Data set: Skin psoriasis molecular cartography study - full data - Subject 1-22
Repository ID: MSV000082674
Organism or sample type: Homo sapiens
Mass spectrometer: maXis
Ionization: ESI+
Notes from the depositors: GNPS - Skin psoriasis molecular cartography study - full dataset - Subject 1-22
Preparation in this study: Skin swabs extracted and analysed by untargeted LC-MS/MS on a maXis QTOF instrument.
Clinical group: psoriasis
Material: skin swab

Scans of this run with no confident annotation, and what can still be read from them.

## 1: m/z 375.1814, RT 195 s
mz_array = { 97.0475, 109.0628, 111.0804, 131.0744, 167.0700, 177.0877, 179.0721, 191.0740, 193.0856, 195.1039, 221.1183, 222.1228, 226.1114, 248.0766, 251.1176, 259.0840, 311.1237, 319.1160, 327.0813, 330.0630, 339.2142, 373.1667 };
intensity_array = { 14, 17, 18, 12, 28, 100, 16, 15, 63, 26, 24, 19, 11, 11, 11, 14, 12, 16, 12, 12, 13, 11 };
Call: Composition C21H27O6+; not identified further. This scan alone may not settle the call. Much of the strong signal is not assigned to this ion.

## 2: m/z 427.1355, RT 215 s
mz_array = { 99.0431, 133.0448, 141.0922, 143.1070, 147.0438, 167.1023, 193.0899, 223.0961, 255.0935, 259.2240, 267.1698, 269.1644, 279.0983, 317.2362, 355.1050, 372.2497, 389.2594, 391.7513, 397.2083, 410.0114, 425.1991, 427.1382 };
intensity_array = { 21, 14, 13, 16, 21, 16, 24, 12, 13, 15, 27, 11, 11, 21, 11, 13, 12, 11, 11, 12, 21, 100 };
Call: Ion formula probably C21H24NaO8+.

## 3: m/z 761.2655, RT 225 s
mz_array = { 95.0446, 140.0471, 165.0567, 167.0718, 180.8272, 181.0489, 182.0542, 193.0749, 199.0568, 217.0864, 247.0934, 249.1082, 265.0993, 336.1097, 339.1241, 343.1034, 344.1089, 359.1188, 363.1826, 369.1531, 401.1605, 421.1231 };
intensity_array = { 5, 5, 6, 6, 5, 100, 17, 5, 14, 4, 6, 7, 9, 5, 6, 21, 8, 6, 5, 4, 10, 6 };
assignment = ["", "", "", "", "", "C9H9O4+", "", "", "", "C13H13O3+", "", "", "C21H13+", "", "C20H19O5+", "C15H19O9+", "", "C12H23O12+", "C20H27O6+", "C18H25O8+", "C22H25O7+", ""]
Call: Ion C37H45O17+, likely [M+H]+ of C37H44O17; structure open. This scan alone may not settle the call. Estimated probability 0.89.
Possible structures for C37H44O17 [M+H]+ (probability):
  COc1cc(C(=O)OCC2OC(Oc3c(OC)cc(C4OCC5C(c6cc(OC)c(O)c(OC)c6)OCC45)cc3OC)C(O)C(O)C2O)cc(OC)c1O (in silico) 19%
  something else 81%

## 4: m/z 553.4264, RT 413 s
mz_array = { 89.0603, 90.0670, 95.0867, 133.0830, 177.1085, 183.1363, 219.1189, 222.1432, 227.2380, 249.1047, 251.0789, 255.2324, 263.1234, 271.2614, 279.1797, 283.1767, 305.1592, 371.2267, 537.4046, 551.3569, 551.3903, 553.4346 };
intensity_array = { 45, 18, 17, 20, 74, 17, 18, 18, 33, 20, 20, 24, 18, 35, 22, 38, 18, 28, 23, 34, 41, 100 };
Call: Ion formula probably C29H61O9+. This scan alone may not settle the call.

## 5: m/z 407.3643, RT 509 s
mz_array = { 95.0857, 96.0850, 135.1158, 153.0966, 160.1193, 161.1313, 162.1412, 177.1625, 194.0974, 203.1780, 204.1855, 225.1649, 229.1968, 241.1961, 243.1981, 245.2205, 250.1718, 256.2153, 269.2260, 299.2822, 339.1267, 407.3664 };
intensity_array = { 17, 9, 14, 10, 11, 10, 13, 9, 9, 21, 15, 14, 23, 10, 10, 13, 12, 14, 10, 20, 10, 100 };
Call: Ion formula probably C30H47+. This scan alone may not settle the call.

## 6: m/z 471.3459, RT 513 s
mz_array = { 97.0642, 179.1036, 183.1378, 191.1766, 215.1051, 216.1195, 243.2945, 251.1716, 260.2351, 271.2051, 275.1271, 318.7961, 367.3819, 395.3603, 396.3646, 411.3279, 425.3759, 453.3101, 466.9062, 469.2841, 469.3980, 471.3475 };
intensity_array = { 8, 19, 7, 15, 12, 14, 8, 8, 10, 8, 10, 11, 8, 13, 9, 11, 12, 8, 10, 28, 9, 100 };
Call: Ion formula probably C30H47O4+.
